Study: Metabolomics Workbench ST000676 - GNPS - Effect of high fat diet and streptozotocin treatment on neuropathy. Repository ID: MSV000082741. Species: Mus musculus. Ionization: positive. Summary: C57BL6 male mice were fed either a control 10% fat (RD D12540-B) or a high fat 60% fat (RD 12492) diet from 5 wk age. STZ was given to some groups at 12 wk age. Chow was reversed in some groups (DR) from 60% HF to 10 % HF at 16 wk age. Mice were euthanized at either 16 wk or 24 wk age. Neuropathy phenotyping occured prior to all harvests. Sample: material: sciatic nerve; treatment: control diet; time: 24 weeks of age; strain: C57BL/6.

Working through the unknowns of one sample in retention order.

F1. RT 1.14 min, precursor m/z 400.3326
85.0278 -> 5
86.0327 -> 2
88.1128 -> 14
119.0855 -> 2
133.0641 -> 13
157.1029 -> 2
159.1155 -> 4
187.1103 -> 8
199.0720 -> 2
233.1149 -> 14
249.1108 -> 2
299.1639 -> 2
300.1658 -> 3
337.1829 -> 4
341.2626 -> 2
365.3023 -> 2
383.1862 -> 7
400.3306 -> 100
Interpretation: Best ion formula, uncertain: C23H44NO4+. What was isolated is the M+2 isotope of that ion.

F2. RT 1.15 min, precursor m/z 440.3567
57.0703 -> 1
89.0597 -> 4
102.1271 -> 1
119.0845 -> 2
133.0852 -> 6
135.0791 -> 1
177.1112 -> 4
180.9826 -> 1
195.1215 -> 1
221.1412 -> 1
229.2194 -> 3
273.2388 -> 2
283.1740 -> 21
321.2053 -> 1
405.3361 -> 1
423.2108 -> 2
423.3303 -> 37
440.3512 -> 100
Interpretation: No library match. Formula: undetermined. Precursor loses NH3 to 423.3303. Low-mass fragments fit 89.0597 C4H9O2+.

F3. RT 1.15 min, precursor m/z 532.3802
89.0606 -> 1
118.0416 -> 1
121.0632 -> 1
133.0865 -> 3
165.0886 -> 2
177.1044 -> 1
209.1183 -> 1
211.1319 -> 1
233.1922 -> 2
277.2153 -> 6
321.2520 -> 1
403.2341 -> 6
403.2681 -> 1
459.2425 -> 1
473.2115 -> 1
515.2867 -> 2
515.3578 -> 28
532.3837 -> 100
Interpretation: Likely CC(C)(C)CC(C)(C)c1ccc(OCCOCCOCCOCCOCCOCCOCCO)cc1 (C28H50O8, [M+NH4]+).
Assigned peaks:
- 121.0632 C8H9O+
- 277.2153 C18H29O2+ (piece *CCOCCOc1ccc(C(C)(C)CC(C)(C)C)cc1)
- 403.2341 C20H35O8+ (piece *c1ccc(OCCOCCOCCOCCOCCOCCOCCO)cc1)
- 403.2681 C21H39O7+
- 515.3578 C28H51O8+
- 532.3837 precursor
Possible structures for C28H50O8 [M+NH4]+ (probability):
- CC(C)(C)CC(C)(C)c1ccc(OCCOCCOCCOCCOCCOCCOCCO)cc1 0.71
- CCCCCC(C)(C)c1ccc(OCCOCCOCCOCCOCCOCCOCCO)cc1 0.03
- not listed 0.26

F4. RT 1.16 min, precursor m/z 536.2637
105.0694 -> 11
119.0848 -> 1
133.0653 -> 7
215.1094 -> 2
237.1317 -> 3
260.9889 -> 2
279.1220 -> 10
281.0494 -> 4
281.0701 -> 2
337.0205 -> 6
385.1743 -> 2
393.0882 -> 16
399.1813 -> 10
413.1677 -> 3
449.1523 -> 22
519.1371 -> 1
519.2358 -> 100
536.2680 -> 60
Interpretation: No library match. Candidate ion formulas, none certain: C29H37F3NO5+ (score 0.15, explains 82%); C29H39NNaO7+ (score 0.09, explains 79%). Precursor loses NH3 to 519.2358. Low-mass fragments fit 105.0694 C8H9+.

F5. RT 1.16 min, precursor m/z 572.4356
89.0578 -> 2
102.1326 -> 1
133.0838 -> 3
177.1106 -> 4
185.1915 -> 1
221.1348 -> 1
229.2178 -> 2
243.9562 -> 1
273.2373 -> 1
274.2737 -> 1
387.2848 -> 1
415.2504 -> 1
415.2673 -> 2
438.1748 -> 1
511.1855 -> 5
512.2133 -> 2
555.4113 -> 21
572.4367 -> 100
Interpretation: C28H62NO10+; most likely C28H58O10 as [M+NH4]+. No structure assigned. Likely class: Organooxygen compounds. This scan alone may not settle the call.
Assigned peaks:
- 177.1106 C8H17O4+
- 274.2737 C16H36NO2+
- 415.2504 C18H39O10+
- 555.4113 C28H59O10+
- 572.4367 precursor
Possible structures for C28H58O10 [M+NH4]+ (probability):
- CCCCCCCCCCOCCOCCOCCOCCOCCOCCOCCOCCOCCO 0.42
- CC(C)CCCCCCCOCCOCCOCCOCCOCCOCCOCCOCCOCCO 0.05
- not listed 0.53

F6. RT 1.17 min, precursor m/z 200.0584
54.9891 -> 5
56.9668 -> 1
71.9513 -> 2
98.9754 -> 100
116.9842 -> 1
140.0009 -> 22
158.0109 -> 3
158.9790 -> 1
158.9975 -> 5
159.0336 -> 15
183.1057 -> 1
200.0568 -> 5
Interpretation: Likely calcium adduct ion: CaC7H14NO3+.

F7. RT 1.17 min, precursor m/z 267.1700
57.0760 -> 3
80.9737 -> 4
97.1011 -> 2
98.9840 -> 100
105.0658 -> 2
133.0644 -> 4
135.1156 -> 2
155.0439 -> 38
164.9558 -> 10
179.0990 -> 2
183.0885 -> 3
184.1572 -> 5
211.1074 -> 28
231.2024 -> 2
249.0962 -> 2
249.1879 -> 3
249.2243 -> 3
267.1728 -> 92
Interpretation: [M+H]+ of C12H27O4P; best candidate, uncertain: Tributyl phosphate, CCCCOP(=O)(OCCCC)OCCCC. This scan alone may not settle the call.
Assigned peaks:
- 98.9840 H4O4P+
- 211.1074 C8H20O4P+
- 267.1728 precursor
Possible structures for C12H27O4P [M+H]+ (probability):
- Tributyl phosphate, CCCCOP(=O)(OCCCC)OCCCC 0.69
- not listed 0.31

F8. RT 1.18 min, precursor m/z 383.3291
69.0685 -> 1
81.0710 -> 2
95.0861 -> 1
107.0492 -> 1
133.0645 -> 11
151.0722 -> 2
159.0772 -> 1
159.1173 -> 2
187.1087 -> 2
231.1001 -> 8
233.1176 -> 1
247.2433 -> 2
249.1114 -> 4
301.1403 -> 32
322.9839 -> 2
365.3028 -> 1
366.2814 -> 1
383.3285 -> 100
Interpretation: Best ion formula, uncertain: C27H43O+. This spectrum alone may not be enough to confirm it.

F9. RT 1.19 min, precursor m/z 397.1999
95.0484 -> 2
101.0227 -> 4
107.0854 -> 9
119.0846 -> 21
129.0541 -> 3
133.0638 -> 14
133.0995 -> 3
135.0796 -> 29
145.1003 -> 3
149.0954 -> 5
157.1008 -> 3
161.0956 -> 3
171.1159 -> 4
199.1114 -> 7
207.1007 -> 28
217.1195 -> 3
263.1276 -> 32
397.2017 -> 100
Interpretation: Best ion formula, uncertain: C24H29O5+.
Assigned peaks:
- 95.0484 C6H7O+
- 101.0227 C4H5O3+
- 107.0854 C8H11+
- 119.0846 C9H11+
- 129.0541 C6H9O3+
- 133.0638 C9H9O+
- 133.0995 C10H13+
- 135.0796 C9H11O+
- 145.1003 C11H13+
- 149.0954 C10H13O+
- 157.1008 C12H13+
- 161.0956 C11H13O+
- 171.1159 C13H15+
- 199.1114 C14H15O+
- 207.1007 C12H15O3+
- 263.1276 C15H19O4+
- 397.2017 precursor
Possible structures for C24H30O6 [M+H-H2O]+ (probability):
- Dimethyldibenzylidene sorbitol, Cc1ccc(C2OC3COC(c4ccc(C)c(C)c4)OC3C(C(O)CO)O2)cc1C 0.10
- Cc1cc(C)cc(C2OC3COC(c4cc(C)cc(C)c4)OC3C(C(O)CO)O2)c1 0.03
- not listed 0.87

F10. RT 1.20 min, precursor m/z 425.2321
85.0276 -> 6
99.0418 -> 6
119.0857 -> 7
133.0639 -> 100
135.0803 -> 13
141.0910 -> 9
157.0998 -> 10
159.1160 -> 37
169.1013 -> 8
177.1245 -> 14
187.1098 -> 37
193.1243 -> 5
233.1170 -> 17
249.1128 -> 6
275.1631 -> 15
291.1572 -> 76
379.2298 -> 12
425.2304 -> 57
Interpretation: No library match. Formula: undetermined. Low-mass fragments fit 169.1013 C13H13+, 159.1160 C12H15+, 141.0910 C8H13O2+, 119.0857 C9H11+, 85.0276 C4H5O2+.

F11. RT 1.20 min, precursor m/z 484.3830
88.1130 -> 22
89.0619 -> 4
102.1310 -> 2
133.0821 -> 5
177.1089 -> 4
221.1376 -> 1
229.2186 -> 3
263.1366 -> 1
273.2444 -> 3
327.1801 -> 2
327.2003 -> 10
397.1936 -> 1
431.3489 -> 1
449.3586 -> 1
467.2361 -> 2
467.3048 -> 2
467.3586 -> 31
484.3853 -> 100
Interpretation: C24H54NO8+; most likely C24H50O8 as [M+NH4]+. No structure assigned. Likely class: Organooxygen compounds. This scan alone may not settle the call.
Assigned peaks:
- 327.2003 C14H31O8+
- 467.3586 C24H51O8+
- 484.3853 precursor
Possible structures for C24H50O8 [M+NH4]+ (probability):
- CCCCCCCCCCOCCOCCOCCOCCOCCOCCOCCO 0.46
- CC(C)CCCCCCCOCCOCCOCCOCCOCCOCCOCCO 0.05
- not listed 0.49

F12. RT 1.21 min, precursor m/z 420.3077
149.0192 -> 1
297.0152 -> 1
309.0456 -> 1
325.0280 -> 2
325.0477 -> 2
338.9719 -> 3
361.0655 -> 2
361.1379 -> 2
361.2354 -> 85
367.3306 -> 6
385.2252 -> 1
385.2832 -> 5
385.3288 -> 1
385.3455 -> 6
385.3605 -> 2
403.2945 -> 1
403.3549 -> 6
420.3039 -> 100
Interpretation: A weak lead: CAR 16:1, C23H43NO4, [M+Na]+. Another ion of the same compound would help confirm this.
Assigned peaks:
- 361.2354 C20H34NaO4+
- 420.3039 precursor

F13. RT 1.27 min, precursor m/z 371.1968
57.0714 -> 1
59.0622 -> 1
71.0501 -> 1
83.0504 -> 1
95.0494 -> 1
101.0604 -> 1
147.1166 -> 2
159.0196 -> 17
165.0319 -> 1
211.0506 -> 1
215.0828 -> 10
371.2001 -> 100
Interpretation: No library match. Candidate ion formulas, none certain: C19H32O5P+ (score 0.09, explains 78%). Low-mass fragments fit 147.1166 C11H15+.

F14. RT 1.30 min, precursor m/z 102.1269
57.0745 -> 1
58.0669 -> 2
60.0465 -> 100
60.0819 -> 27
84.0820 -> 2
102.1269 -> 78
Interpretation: Best ion formula, uncertain: C6H16N+.

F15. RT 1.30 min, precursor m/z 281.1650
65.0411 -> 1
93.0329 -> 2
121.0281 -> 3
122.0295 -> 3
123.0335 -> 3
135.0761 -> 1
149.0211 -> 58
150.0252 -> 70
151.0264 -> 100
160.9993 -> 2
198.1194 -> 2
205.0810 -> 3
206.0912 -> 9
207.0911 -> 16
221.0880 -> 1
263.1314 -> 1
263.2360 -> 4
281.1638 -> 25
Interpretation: Best ion formula, uncertain: C16H23O4+. What was isolated is the M+2 isotope of that ion.

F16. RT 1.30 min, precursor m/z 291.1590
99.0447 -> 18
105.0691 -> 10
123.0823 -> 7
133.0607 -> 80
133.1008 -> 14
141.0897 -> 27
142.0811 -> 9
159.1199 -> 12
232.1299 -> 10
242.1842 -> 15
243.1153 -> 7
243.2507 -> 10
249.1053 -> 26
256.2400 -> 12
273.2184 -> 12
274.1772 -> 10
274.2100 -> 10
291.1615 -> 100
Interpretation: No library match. Formula: undetermined. Low-mass fragments fit 133.1008 C10H13+, 105.0691 C8H9+, 99.0447 C5H7O2+.

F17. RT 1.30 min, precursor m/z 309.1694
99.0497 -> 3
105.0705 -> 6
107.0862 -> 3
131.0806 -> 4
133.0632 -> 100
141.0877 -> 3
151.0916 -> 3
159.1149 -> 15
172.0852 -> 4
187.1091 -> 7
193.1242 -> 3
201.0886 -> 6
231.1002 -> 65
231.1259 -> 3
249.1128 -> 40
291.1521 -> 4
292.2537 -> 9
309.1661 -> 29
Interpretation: C17H25O5+; most likely C17H24O5 as [M+H]+. No structure assigned.
Assigned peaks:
- 105.0705 C8H9+
- 133.0632 C9H9O+
- 231.1002 C14H15O3+
- 249.1128 C14H17O4+
- 309.1661 precursor

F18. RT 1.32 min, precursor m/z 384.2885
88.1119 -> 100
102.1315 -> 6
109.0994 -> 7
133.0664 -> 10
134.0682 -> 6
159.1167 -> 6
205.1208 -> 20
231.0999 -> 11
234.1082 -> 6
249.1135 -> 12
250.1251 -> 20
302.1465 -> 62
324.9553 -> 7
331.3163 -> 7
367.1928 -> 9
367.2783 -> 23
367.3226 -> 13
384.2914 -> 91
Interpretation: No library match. Formula: undetermined. Low-mass fragments fit 159.1167 C12H15+, 88.1119 C5H14N+.

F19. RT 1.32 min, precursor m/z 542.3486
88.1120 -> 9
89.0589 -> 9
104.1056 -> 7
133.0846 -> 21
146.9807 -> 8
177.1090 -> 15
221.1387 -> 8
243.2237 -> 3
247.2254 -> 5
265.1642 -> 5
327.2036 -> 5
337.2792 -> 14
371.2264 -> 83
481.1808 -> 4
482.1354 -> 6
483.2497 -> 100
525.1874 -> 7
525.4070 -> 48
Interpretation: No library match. Formula: undetermined. Low-mass fragments fit 104.1056 C5H14NO+, 89.0589 C4H9O2+, 88.1120 C5H14N+.

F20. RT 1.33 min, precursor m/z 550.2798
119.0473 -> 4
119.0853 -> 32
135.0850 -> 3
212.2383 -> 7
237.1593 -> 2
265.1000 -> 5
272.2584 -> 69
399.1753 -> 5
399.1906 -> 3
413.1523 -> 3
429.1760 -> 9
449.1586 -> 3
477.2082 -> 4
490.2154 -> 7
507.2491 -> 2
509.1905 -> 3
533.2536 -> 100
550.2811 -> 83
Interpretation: Best ion formula, uncertain: C32H40NO7+.
Assigned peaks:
- 119.0853 C9H11+
- 265.1000 C21H13+
- 533.2536 C32H37O7+
- 550.2811 precursor

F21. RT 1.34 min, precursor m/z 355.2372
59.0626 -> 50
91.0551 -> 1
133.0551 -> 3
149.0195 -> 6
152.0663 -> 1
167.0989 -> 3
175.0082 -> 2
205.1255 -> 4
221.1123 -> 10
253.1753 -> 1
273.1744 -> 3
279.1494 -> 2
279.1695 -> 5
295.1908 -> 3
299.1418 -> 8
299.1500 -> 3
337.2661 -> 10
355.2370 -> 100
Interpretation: The ion is C22H31N2O2+. Another ion of the same compound would help confirm this.

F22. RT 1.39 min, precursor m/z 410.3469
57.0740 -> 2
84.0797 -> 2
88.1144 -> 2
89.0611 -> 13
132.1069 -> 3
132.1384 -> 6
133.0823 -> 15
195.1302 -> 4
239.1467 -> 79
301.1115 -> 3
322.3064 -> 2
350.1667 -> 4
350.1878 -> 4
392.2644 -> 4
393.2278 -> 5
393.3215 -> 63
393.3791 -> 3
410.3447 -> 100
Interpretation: C21H48NO6+; most likely C21H44O6 as [M+NH4]+. No structure assigned. Likely class: Organooxygen compounds. This scan alone may not settle the call.
Assigned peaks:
- 239.1467 C10H23O6+
- 393.3215 C21H45O6+
- 410.3447 precursor
Possible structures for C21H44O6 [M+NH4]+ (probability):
- 2-[2-[2-[2-(2-undecoxyethoxy)ethoxy]ethoxy]ethoxy]ethanol, CCCCCCCCCCCOCCOCCOCCOCCOCCO 0.42
- CCCCCCCC(C)CCOCCOCCOCCOCCOCCO 0.03
- CC(C)CCCCCCCCOCCOCCOCCOCCOCCO 0.03
- not listed 0.52

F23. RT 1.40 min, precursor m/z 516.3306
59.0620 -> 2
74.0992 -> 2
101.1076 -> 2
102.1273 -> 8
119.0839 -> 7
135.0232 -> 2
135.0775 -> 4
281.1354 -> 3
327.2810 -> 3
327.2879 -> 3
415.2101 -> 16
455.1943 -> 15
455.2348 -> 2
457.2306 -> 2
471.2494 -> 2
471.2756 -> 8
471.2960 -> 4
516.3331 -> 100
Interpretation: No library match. Formula: undetermined. Low-mass fragments fit 102.1273 C6H16N+, 101.1076 C5H13N2+.

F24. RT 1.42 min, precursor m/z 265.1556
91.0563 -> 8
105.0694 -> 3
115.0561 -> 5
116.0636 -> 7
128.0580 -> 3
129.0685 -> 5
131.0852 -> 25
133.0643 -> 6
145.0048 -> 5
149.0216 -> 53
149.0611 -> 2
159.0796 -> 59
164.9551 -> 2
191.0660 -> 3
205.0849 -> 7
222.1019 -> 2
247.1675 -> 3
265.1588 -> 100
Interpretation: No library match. Candidate ion formulas, none certain: C14H21N2O3+ (score 0.29, explains 64%). Low-mass fragments fit 131.0852 C10H11+.

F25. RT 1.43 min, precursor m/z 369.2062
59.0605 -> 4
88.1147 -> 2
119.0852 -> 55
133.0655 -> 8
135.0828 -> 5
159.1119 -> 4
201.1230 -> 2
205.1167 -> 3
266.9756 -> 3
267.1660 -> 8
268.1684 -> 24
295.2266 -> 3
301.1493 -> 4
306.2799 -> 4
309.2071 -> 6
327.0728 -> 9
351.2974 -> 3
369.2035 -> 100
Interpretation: Best ion formula, uncertain: C23H29O4+. This scan alone may not settle the call.
Assigned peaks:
- 119.0852 C9H11+
- 133.0655 C9H9O+
- 369.2035 precursor
